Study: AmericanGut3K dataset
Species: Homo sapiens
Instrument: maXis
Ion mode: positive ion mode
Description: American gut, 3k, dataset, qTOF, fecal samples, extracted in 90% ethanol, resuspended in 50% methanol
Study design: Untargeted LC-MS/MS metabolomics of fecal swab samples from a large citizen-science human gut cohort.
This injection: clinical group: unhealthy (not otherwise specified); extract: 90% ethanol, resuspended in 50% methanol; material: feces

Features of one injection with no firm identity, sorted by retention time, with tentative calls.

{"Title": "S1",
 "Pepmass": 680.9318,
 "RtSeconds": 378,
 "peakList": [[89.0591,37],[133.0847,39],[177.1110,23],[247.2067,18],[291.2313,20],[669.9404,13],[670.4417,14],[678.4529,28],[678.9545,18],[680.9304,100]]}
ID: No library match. No formula scored well. Low-mass fragments fit 89.0591 C4H9O2+. Often a marker: 89.0591 (polyethylene glycol unit); isomers are possible.

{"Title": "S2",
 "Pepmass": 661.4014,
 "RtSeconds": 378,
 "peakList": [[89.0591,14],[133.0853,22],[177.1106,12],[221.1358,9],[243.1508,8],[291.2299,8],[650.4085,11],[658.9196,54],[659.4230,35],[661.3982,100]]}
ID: Ion formula probably C30H61O15+.

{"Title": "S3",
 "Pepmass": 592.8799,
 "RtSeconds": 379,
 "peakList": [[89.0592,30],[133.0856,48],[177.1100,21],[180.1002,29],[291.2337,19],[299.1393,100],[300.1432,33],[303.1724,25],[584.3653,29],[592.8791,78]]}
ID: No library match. No formula scored well. Low-mass fragments fit 89.0592 C4H9O2+. Often a marker: 89.0592 (polyethylene glycol unit); isomers are possible.

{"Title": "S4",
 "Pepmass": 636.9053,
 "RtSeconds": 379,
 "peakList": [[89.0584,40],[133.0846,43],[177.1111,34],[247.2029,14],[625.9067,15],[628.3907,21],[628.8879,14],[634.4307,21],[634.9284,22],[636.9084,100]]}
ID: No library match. No formula scored well.

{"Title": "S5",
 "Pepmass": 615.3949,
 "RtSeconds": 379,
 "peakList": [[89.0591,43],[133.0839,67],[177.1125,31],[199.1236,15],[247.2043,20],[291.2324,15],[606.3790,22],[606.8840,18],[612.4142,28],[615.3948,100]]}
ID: Ion formula probably C29H59O13+. A better scan would help confirm this.

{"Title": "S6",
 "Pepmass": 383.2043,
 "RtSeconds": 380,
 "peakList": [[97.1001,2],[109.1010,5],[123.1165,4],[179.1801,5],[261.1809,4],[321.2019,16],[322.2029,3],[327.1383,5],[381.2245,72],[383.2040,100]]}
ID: The ion is C18H32NaO7+.

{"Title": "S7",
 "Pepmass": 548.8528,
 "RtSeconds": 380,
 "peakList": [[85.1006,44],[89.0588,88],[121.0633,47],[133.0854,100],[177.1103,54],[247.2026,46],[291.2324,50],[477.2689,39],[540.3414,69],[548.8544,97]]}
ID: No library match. No formula scored well. Low-mass fragments fit 89.0588 C4H9O2+, 85.1006 C6H13+. Often a marker: 89.0588 (polyethylene glycol unit); isomers are possible.

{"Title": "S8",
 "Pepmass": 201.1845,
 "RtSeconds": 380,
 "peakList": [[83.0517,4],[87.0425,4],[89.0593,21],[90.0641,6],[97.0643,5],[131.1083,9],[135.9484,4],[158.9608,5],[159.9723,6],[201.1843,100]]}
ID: Ion C12H25O2+, likely [M+H]+ of C12H24O2; structure open.

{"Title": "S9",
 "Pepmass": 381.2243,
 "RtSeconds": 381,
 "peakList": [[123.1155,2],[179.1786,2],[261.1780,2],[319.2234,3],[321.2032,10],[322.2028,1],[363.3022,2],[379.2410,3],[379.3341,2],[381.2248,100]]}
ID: Ion formula probably C19H34NaO6+. Confidence 0.83.
Peak formulas, by exact mass: 381.2248: precursor; 321.2032: C17H30NaO4+ (loss of C2H4O2); 319.2234: C18H32NaO3+ (loss of CH2O3); 179.1786: C13H23+; 123.1155: C9H15+

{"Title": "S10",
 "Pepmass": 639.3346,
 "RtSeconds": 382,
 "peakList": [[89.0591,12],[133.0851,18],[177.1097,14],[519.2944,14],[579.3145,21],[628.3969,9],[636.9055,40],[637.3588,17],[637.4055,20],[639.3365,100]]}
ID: Ion formula probably C31H52NaO12+. A better scan would help confirm this.

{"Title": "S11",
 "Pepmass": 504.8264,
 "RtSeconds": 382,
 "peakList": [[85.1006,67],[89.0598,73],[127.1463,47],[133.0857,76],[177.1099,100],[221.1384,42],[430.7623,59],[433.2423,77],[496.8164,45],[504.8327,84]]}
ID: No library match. No formula scored well. Low-mass fragments fit 89.0598 C4H9O2+, 85.1006 C6H13+. Often a marker: 89.0598 (polyethylene glycol unit); isomers are possible.

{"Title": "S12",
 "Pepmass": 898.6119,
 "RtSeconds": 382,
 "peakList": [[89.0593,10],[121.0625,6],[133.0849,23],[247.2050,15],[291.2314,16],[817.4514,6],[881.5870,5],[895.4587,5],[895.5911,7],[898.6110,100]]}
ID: Ion C45H88NO16+, likely [M+NH4]+ of C45H84O16; structure open. Confidence 0.75.
Peak formulas, by exact mass: 898.6110: precursor; 881.5870: C45H85O16+ (loss of NH3); 291.2314: C19H31O2+; 247.2050: C17H27O+; 133.0849: C6H13O3+; 89.0593: C4H9O2+
Structure candidates for C45H84O16 [M+NH4]+, most likely first: CCCCCCCCCc1ccc(OCCOCCOCCOCCOCCOCCOCCOCCOCCOCCOCCOCCOCCOCCOCCO)cc1 0.43; CCCCCCCCCc1ccccc1OCCOCCOCCOCCOCCOCCOCCOCCOCCOCCOCCOCCOCCOCCOCCO 0.04; none of these 0.53

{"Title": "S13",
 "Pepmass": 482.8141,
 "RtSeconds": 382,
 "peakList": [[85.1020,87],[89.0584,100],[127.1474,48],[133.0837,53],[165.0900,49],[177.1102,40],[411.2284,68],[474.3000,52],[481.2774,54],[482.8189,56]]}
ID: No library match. No formula scored well. Low-mass fragments fit 127.1474 C9H19+, 89.0584 C4H9O2+, 85.1020 C6H13+. Often a marker: 89.0584 (polyethylene glycol unit); isomers are possible.

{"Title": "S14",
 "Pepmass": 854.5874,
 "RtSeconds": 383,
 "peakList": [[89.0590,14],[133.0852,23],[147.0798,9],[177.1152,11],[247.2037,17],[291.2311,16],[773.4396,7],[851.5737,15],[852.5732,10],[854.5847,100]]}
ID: Ion formula probably C43H84NO15+. A better scan would help confirm this. Confidence 0.72.
Peak formulas, by exact mass: 854.5847: precursor; 291.2311: C19H31O2+; 247.2037: C17H27O+; 177.1152: C11H15NO+•; 147.0798: C10H11O+; 133.0852: C6H13O3+; 89.0590: C4H9O2+

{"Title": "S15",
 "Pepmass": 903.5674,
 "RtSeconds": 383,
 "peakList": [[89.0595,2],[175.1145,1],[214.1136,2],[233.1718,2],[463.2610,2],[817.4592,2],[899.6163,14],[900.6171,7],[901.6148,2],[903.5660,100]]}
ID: Ion formula probably C45H84NaO16+. This ion alone may not settle the call.

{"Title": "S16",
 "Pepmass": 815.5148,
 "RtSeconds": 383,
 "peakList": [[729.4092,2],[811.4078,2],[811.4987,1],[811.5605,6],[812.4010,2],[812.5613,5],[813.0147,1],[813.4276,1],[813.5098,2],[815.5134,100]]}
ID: Ion formula probably C41H76NaO14+. This ion alone may not settle the call.

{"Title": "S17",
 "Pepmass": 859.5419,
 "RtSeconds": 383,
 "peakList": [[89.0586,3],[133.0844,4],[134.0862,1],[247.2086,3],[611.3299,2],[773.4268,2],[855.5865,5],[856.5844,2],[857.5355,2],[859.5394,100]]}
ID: Ion formula probably C43H80NaO15+. This ion alone may not settle the call.

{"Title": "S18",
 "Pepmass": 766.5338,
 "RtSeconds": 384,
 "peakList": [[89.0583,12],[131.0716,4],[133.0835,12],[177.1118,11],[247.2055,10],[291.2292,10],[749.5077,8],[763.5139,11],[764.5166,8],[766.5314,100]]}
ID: Ion formula probably C39H76NO13+.

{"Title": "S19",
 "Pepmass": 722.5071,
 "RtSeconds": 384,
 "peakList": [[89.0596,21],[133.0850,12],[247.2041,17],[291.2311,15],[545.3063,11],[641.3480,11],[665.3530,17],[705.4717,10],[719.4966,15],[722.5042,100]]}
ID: Ion formula probably C37H72NO12+.

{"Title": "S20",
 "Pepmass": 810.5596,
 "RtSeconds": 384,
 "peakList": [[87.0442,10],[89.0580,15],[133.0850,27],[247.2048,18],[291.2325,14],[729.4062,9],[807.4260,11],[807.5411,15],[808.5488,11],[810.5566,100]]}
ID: Ion C41H80NO14+, likely [M+NH4]+ of C41H76O14; structure open.

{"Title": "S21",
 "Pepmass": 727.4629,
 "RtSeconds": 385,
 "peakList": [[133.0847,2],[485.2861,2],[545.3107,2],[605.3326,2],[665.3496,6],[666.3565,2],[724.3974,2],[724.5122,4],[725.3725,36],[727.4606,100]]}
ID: Ion formula probably C37H68NaO12+. This ion alone may not settle the call.

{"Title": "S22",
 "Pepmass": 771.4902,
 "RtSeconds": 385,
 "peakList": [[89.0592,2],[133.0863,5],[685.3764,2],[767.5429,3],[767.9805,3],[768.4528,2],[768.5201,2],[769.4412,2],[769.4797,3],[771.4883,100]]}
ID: Ion formula probably C39H72NaO13+. A better scan would help confirm this.

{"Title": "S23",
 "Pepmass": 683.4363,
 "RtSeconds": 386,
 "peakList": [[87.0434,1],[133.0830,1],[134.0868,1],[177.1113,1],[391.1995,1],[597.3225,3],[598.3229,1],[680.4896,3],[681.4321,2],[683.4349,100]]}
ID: Ion formula probably C35H64NaO11+. This ion alone may not settle the call.

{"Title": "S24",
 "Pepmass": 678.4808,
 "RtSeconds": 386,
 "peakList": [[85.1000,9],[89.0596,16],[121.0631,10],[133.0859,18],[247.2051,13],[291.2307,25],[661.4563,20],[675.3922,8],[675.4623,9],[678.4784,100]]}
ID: Ion formula probably C35H68NO11+. Class: Phenol ethers. Confidence 0.75.
Peak formulas, by exact mass: 678.4784: precursor; 291.2307: C19H31O2+; 247.2051: C17H27O+; 133.0859: C6H13O3+; 89.0596: C4H9O2+; 85.1000: C6H13+

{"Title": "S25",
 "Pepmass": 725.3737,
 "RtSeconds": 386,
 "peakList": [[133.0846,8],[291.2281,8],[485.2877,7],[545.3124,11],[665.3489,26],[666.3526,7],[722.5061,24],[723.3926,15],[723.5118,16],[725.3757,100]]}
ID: Ion formula probably C35H58NaO14+. A better scan would help confirm this. Confidence 0.68.
Peak formulas, by exact mass: 725.3757: precursor; 665.3489: C33H54NaO12+ (loss of C2H4O2); 545.3124: C24H49O13+ (loss of C11H9NaO); 485.2877: C27H42NaO6+; 291.2281: C17H32NaO2+; 133.0846: C6H13O3+

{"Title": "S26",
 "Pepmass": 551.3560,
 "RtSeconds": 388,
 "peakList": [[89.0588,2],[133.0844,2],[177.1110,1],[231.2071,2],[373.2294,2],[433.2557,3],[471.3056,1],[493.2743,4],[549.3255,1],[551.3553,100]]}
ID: Ion C29H52NaO8+, likely [M+Na]+ of C29H52O8; structure open. This ion alone may not settle the call. Confidence 0.89.
Peak formulas, by exact mass: 551.3553: precursor; 493.2743: C25H42NaO8+ (loss of C4H10); 433.2557: C23H38NaO6+ (loss of C6H14O2)

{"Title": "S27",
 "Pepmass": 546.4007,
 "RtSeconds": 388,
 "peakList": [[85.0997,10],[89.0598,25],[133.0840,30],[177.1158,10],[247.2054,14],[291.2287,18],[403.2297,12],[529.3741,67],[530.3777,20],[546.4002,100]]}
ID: Tentatively CCCCCCCCCc1ccc(OCCOCCOCCOCCOCCOCCOCCO)cc1 or a related isomer (C29H52O8, [M+NH4]+). Confidence 0.52.
Peak formulas, by exact mass: 546.4002: precursor; 529.3741: C29H53O8+ (loss of NH3); 403.2297: C20H35O8+ (loss of C9H21N); 247.2054: C17H27O+
Structure candidates for C29H52O8 [M+NH4]+, most likely first: CCCCCCC(C)(C)c1ccc(OCCOCCOCCOCCOCCOCCOCCO)cc1 0.21; CCCCCCCCCc1ccc(OCCOCCOCCOCCOCCOCCOCCO)cc1 0.12; none of these 0.67

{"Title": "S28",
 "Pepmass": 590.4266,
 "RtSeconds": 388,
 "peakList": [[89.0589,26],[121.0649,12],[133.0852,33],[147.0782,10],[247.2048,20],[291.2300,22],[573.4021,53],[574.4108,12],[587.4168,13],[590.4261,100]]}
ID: Tentatively CCCCCCCCCc1ccc(OCCOCCOCCOCCOCCOCCOCCOCCO)cc1 or a related isomer (C31H56O9, [M+NH4]+). Confidence 0.50.
Peak formulas, by exact mass: 590.4261: precursor; 573.4021: C31H57O9+ (loss of NH3); 291.2300: C19H31O2+; 247.2048: C17H27O+; 121.0649: C8H9O+
Structure candidates for C31H56O9 [M+NH4]+, most likely first: CCCCCCC(C)(C)c1ccc(OCCOCCOCCOCCOCCOCCOCCOCCO)cc1 0.19; CCCCCCCCCc1ccc(OCCOCCOCCOCCOCCOCCOCCOCCO)cc1 0.18; none of these 0.63

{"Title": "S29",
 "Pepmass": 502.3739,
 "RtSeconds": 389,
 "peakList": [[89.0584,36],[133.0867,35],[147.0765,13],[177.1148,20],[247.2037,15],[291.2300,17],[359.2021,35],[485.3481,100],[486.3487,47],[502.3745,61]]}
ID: Ion C27H52NO7+, likely [M+NH4]+ of C27H48O7; structure open. Confidence 0.81.
Peak formulas, by exact mass: 502.3745: precursor; 485.3481: C27H49O7+ (loss of NH3); 247.2037: C17H27O+
Structure candidates for C27H48O7 [M+NH4]+, most likely first: CCCCCCC(C)(C)c1ccc(OCCOCCOCCOCCOCCOCCO)cc1 0.50; none of these 0.50

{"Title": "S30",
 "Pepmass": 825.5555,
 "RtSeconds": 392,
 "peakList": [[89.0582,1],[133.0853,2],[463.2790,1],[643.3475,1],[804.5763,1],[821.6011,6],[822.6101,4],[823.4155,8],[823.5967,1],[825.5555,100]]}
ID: Ion formula probably C40H82NaO15+. This ion alone may not settle the call.

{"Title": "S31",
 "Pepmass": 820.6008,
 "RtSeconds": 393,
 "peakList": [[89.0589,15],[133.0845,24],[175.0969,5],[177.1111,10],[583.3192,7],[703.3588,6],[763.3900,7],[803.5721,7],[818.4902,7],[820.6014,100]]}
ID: Ion C40H86NO15+, likely [M+NH4]+ of C40H82O15; structure open. Class: Organooxygen compounds. Confidence 0.75.
Peak formulas, by exact mass: 820.6014: precursor; 803.5721: C40H83O15+ (loss of NH3); 177.1111: C8H17O4+; 175.0969: C8H15O4+; 133.0845: C6H13O3+; 89.0589: C4H9O2+
Structure candidates for C40H82O15 [M+NH4]+, most likely first: CCCCCCCCCCCCOCCOCCOCCOCCOCCOCCOCCOCCOCCOCCOCCOCCOCCOCCO 0.43; CCCCCCOCCOCCOCCOCCOCCOCCOCCOCCOCCOCCOCCOCCOCCOCCOCCCCCC 0.16; none of these 0.41

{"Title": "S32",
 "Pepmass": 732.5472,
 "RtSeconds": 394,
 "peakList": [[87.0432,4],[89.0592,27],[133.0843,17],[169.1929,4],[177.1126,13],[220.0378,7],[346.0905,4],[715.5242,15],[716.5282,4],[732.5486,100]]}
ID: Tentatively CCCCCCCCCCCCOCCOCCOCCOCCOCCOCCOCCOCCOCCOCCOCCOCCO or a related isomer (C36H74O13, [M+NH4]+).

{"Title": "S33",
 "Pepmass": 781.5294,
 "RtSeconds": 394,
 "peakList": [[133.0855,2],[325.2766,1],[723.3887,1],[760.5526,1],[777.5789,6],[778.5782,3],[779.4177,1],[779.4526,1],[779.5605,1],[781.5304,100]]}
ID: Ion formula probably C38H78NaO14+. This ion alone may not settle the call.

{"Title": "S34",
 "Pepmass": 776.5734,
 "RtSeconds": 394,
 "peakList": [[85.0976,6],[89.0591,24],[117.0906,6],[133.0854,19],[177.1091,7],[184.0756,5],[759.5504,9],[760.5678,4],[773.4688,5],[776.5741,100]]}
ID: Tentatively CCCCCCCCCCCCOCCOCCOCCOCCOCCOCCOCCOCCOCCOCCOCCOCCOCCO or a related isomer (C38H78O14, [M+NH4]+). Class: Organooxygen compounds. Confidence 0.51.
Peak formulas, by exact mass: 776.5741: precursor; 184.0756: C12H10NO+; 133.0854: C6H13O3+; 117.0906: C6H13O2+; 89.0591: C4H9O2+
Structure candidates for C38H78O14 [M+NH4]+, most likely first: CCCCCCCCCCCCOCCOCCOCCOCCOCCOCCOCCOCCOCCOCCOCCOCCOCCO 0.37; none of these 0.63
